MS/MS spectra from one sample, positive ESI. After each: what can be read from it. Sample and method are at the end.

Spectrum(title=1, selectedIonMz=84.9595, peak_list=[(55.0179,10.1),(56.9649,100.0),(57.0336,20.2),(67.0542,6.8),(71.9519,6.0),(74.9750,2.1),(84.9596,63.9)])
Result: Reads as inorganic or metal-containing ion. (p = 0.80). Observed at 161 s. Energy setting: 60.

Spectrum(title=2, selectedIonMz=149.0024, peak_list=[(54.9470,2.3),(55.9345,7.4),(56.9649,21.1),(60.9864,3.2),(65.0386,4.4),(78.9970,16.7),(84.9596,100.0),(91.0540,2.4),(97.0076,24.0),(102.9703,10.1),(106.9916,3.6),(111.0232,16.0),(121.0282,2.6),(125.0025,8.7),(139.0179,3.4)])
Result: Probably not a sample metabolite as such: calcium adduct ion, CaC5H5N2O+. (p = 0.70) The spectrum may be mixed. Observed at 161 s. Energy setting: 60.

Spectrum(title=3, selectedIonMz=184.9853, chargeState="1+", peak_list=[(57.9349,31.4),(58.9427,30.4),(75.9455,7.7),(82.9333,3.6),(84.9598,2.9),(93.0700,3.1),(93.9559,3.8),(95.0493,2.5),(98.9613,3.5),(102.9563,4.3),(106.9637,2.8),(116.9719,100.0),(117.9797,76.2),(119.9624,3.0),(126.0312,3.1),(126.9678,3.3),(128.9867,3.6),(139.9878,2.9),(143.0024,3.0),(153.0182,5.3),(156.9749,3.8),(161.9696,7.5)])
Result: Reads as inorganic or metal-containing ion. (p = 0.80). Observed at 161 s. Energy setting: 60.

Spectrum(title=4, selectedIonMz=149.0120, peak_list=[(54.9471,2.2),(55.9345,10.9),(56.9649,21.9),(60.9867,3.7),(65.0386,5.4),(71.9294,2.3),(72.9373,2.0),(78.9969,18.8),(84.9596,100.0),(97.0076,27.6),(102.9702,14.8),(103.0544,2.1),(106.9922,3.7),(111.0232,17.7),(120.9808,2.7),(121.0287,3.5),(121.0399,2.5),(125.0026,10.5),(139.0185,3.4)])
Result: Probably not a sample metabolite as such: calcium adduct ion, CaC3H9O4+. (p = 0.54) The spectrum may be mixed. Observed at 162 s. Energy setting: 60.

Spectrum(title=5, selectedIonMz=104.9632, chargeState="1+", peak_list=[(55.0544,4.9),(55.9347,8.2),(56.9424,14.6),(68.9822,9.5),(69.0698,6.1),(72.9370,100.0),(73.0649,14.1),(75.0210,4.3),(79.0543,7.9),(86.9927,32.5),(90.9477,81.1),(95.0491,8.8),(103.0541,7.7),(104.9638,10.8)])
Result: Reads as inorganic or metal-containing ion. (p = 0.80). Observed at 162 s. Energy setting: 60.

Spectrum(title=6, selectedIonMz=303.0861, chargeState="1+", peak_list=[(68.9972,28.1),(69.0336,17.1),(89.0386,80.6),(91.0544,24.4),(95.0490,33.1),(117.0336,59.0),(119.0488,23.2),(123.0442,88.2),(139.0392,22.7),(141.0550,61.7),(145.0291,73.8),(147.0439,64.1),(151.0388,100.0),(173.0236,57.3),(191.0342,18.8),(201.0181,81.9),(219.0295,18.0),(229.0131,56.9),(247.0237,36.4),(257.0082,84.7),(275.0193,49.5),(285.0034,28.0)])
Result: Tentative composition C16H15O6+. (p = 0.83) The spectrum may be mixed. Observed at 162 s. Energy setting: 60.
Assigned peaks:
247.0237 C12H7O6+
219.0295 C11H7O5+
191.0342 C10H7O4+
151.0388 C8H7O3+
147.0439 C9H7O2+
145.0291 C9H5O2+
141.0550 C7H9O3+
139.0392 C7H7O3+
123.0442 C7H7O2+
119.0488 C8H7O+
117.0336 C8H5O+
95.0490 C6H7O+
91.0544 C7H7+
89.0386 C7H5+
69.0336 C4H5O+
68.9972 C3HO2+

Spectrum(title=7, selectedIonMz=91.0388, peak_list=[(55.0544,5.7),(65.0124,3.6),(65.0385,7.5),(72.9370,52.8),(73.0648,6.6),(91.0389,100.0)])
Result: Likely formula C3H6O3 ([M+H]+, ion C3H7O3+). Observed at 163 s. Energy setting: 60.

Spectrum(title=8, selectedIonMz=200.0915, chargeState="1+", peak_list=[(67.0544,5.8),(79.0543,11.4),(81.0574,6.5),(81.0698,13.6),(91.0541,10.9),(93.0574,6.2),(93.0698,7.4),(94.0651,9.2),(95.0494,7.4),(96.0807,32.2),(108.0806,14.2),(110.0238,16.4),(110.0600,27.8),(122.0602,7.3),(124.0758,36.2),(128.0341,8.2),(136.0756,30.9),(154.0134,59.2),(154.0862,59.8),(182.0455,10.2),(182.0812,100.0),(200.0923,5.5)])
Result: Likely formula C9H13NO4 ([M+H]+, ion C9H14NO4+). (p = 0.78). Observed at 163 s. Energy setting: 60.
Assigned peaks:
200.0923 C9H14NO4+ precursor
182.0812 C9H12NO3+
154.0862 C8H12NO2+
136.0756 C8H10NO+
128.0341 C5H6NO3+
124.0758 C7H10NO+
122.0602 C7H8NO+
110.0600 C6H8NO+
110.0238 C5H4NO2+
108.0806 C7H10N+
96.0807 C6H10N+
95.0494 C6H7O+
94.0651 C6H8N+
93.0698 C7H9+
91.0541 C7H7+
81.0698 C6H9+
79.0543 C6H7+
67.0544 C5H7+

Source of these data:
Organism or sample type: Quercus ilex
MS platform: Thermo Q Exactive Orbitrap
Study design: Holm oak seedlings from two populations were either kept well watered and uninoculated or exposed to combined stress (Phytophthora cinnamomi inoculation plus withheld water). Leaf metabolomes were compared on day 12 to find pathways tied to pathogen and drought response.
This injection: method: positive mode; material: leaf; treatment: control (watered, not inoculated); time: day 12; chromatography: Reversed phase; ACQUITY UPLC BEH C18 (100 x 2.1mm,1.7um)
Data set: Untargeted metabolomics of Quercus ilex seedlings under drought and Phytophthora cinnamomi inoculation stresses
